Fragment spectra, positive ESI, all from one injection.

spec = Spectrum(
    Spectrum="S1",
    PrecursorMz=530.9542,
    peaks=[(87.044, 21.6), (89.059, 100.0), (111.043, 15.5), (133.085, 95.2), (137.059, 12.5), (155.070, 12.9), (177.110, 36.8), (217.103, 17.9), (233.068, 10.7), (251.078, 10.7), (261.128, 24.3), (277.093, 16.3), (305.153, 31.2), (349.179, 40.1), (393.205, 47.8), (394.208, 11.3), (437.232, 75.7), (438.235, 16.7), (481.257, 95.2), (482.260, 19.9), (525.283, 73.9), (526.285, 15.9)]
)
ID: By mass alone: 89.059 C4H9O2+, 87.044 C4H7O2+. Eluted at 4.7 min.

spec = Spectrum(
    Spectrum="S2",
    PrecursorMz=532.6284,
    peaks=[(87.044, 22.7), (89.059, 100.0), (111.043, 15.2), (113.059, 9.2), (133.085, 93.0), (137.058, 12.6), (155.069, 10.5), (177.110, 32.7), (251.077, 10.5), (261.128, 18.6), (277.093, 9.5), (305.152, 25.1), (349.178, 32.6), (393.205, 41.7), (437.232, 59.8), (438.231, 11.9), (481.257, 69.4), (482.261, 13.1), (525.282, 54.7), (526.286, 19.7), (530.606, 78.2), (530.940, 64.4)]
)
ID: No confident match or formula. Eluted at 4.8 min.

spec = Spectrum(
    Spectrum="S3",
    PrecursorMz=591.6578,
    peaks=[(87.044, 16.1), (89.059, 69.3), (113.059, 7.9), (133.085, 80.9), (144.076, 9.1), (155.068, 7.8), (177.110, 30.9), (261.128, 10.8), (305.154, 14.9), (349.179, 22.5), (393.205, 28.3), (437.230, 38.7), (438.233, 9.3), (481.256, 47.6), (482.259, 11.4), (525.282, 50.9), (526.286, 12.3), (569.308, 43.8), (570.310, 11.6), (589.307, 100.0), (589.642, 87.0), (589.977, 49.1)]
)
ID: By mass alone: 87.044 C4H7O2+. Eluted at 4.8 min.

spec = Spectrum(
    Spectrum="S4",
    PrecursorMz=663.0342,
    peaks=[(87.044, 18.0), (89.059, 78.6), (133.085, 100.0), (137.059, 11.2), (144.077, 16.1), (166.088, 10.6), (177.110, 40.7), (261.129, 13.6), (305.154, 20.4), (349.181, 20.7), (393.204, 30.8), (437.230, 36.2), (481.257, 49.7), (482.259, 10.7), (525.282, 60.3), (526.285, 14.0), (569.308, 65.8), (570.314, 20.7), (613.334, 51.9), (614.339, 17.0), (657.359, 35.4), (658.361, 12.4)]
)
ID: By mass alone: 144.077 C5H10N3O2+, 89.059 C4H9O2+, 87.044 C4H7O2+. Eluted at 4.9 min.

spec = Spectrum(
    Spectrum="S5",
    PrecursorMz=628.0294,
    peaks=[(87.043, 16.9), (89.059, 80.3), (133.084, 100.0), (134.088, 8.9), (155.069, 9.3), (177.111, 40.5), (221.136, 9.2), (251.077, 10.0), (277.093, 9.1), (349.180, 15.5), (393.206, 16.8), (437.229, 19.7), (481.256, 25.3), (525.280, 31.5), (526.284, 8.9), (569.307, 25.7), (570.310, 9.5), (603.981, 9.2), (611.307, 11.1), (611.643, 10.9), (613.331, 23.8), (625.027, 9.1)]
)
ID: Not annotated. Eluted at 4.9 min.

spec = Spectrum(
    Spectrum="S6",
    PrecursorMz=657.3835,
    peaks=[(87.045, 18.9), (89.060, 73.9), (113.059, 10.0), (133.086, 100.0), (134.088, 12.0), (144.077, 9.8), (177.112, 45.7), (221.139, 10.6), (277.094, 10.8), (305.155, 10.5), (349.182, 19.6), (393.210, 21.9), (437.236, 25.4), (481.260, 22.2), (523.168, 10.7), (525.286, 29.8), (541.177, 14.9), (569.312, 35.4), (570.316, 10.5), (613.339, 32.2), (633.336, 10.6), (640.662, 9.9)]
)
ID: By mass alone: 144.077 C5H10N3O2+, 89.060 C4H9O2+, 87.045 C4H7O2+. Eluted at 4.9 min.

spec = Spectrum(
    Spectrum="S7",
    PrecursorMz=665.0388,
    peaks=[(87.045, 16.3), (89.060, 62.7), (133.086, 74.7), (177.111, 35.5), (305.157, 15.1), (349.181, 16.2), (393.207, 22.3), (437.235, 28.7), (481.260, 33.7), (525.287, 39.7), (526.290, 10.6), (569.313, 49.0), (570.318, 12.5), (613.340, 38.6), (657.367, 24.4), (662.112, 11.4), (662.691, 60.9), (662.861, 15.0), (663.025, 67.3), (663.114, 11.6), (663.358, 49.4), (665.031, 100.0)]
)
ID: By mass alone: 87.045 C4H7O2+. Eluted at 4.9 min.

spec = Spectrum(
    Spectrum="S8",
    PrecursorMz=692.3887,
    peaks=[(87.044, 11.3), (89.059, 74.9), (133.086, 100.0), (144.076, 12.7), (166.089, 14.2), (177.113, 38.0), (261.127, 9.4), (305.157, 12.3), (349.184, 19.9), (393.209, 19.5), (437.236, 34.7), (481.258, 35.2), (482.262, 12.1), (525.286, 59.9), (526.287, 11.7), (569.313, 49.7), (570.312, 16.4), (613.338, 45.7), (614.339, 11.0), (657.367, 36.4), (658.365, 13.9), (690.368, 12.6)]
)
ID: By mass alone: 89.059 C4H9O2+, 87.044 C4H7O2+. Eluted at 5.0 min.

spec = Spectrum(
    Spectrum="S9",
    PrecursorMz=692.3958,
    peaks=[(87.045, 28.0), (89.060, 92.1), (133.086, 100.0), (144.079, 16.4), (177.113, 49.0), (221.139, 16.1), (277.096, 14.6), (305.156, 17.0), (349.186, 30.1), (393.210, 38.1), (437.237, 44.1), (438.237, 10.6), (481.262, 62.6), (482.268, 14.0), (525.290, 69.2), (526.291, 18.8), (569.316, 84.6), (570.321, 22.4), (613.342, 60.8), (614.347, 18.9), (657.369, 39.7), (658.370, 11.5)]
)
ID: By mass alone: 89.060 C4H9O2+. Eluted at 5.0 min.

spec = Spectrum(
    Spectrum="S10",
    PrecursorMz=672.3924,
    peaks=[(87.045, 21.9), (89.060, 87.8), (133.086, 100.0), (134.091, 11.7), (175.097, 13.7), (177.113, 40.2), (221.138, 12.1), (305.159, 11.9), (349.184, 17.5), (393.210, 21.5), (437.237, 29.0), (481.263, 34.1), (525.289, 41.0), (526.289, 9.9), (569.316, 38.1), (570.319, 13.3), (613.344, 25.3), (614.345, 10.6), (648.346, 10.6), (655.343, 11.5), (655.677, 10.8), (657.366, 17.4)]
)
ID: Unassigned. Eluted at 5.0 min.

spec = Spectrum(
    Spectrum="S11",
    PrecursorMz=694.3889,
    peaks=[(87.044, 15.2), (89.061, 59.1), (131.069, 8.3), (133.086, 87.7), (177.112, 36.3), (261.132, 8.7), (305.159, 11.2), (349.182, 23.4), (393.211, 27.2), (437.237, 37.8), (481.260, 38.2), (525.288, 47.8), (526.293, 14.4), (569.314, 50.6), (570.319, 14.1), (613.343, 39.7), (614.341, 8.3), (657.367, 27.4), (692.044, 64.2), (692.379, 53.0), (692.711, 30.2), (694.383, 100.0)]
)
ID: By mass alone: 87.044 C4H7O2+. Eluted at 5.0 min.

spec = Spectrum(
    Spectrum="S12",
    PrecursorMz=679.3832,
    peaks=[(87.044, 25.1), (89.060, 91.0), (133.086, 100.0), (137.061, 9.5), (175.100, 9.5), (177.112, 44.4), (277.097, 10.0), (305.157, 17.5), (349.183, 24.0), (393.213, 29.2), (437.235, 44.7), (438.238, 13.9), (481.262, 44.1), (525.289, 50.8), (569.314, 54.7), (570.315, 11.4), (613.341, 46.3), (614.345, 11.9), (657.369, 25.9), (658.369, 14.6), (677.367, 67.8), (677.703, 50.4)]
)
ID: By mass alone: 89.060 C4H9O2+. Eluted at 5.0 min.

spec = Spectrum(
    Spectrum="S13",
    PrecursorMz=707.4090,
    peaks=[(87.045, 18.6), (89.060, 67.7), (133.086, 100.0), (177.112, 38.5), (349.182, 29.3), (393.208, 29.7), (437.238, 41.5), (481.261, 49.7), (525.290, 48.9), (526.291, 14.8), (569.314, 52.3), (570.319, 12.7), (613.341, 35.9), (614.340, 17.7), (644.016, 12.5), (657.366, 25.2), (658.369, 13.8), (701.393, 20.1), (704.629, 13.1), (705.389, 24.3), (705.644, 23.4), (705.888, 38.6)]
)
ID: By mass alone: 89.060 C4H9O2+. Eluted at 5.0 min.

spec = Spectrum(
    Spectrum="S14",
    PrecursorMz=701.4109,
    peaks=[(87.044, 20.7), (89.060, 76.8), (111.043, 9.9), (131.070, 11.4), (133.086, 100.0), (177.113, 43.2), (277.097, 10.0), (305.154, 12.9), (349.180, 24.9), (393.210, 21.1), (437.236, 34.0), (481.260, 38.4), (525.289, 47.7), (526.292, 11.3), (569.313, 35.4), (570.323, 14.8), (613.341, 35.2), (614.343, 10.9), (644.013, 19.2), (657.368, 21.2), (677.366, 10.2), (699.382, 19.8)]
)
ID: By mass alone: 131.070 C6H11O3+, 87.044 C4H7O2+. Eluted at 5.0 min.

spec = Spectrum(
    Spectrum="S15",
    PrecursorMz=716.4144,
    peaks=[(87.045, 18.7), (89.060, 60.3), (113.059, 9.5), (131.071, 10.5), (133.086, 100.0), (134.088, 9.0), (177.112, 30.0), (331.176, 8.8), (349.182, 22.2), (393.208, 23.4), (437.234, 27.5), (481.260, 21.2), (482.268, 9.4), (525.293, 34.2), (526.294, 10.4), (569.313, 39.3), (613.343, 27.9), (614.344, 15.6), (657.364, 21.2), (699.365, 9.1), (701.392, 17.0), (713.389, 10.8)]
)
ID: By mass alone: 89.060 C4H9O2+, 87.045 C4H7O2+. Eluted at 5.0 min.

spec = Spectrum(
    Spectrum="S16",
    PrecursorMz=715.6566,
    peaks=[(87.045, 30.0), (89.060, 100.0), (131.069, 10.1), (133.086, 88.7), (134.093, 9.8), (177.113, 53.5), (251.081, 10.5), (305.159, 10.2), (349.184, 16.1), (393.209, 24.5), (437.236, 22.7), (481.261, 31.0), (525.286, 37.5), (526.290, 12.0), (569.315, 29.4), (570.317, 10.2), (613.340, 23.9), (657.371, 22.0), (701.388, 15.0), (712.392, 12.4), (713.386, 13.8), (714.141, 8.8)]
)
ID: Best ion formula, uncertain: C42H87N2O6+. Eluted at 5.0 min.

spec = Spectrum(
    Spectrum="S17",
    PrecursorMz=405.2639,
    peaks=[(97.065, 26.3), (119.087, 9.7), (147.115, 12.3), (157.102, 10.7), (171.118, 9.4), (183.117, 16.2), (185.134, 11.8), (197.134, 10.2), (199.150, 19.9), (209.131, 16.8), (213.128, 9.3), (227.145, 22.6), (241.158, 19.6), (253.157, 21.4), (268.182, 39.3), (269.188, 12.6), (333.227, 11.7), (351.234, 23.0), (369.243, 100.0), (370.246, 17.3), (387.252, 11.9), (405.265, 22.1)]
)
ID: Likely formula C24H36O5 ([M+H]+, ion C24H37O5+). A better scan would help confirm this. Eluted at 5.3 min.
Fragment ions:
  97.065 C6H9O+
  157.102 C12H13+
  171.118 C13H15+
  183.117 C14H15+
  197.134 C15H17+
  213.128 C15H17O+
  241.158 C17H21O+
  268.182 C19H24O+•
  369.243 C24H33O3+
  405.265 C24H37O5+ precursor

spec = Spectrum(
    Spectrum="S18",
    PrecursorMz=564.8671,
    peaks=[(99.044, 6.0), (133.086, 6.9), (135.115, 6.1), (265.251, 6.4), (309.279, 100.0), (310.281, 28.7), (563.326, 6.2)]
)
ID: By mass alone: 99.044 C5H7O2+. Eluted at 7.5 min.

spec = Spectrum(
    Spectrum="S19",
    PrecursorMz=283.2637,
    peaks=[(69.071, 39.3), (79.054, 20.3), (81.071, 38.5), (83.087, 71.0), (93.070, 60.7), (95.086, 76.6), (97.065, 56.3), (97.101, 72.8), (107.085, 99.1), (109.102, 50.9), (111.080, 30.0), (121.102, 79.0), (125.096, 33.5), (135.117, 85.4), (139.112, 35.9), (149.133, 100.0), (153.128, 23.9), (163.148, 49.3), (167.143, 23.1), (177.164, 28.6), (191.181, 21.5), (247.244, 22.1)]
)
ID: Likely formula C18H34O2 ([M+H]+, ion C18H35O2+). Class: Fatty Acyls. Eluted at 7.6 min.
Fragment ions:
  79.054 C6H7+
  83.087 C6H11+
  93.070 C7H9+
  95.086 C7H11+
  97.065 C6H9O+
  97.101 C7H13+
  107.085 C8H11+
  109.102 C8H13+
  111.080 C7H11O+
  121.102 C9H13+
  125.096 C8H13O+
  135.117 C10H15+
  139.112 C9H15O+
  149.133 C11H17+
  153.128 C10H17O+
  167.143 C11H19O+

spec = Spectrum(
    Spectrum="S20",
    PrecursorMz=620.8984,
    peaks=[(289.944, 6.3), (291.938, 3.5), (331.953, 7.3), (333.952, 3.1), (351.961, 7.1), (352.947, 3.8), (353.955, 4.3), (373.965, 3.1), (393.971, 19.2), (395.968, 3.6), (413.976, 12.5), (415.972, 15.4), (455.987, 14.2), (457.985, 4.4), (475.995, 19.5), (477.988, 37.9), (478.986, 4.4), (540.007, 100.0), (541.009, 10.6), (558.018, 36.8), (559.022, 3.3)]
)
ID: Likely inorganic or metal-containing ion. Eluted at 8.2 min.

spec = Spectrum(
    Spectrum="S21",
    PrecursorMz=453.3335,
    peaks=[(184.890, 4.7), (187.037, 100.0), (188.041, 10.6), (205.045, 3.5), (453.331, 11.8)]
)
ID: Best ion formula, uncertain: C28H46NaO3+. Eluted at 10.4 min.
Fragment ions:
  187.037 C9H8NaO3+
  453.331 C28H46NaO3+ precursor
Candidates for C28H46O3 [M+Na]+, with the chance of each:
  Cc1c(O)cc2c(c1C=O)OC(C)(CCCC(C)CCCC(C)CCCC(C)C)CC2 (0.11)
  Cc1cc(O)c(C=O)c2c1OC(C)(CCCC(C)CCCC(C)CCCC(C)C)CC2 (0.10)
  CC(=O)c1c(O)ccc2c1OC(C)(CCCC(C)CCCC(C)CCCC(C)C)CC2 (0.06)
  CC(=O)c1cc2c(cc1O)OC(C)(CCCC(C)CCCC(C)CCCC(C)C)CC2 (0.04)
  something else (0.69)

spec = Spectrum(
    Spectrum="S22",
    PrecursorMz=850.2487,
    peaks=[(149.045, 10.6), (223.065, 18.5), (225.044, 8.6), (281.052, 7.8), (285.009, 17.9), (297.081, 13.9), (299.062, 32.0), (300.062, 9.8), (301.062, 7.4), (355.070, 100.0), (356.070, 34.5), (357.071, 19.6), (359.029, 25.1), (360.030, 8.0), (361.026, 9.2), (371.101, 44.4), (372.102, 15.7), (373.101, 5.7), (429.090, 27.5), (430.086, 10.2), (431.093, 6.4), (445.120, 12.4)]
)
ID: Likely siloxane background ion. Eluted at 10.8 min.

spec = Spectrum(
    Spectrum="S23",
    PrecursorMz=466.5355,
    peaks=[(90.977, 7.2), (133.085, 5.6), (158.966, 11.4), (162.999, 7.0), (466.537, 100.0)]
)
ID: Best ion formula, uncertain: C32H68N+. A better scan would help confirm this. Eluted at 11.1 min.

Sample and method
Sample origin: Mus musculus
Mass spectrometer: maXis
Preparation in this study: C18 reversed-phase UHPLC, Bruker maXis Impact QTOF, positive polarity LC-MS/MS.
Method: C18 reversed-phase UHPLC, positive mode, maXis Impact
Study: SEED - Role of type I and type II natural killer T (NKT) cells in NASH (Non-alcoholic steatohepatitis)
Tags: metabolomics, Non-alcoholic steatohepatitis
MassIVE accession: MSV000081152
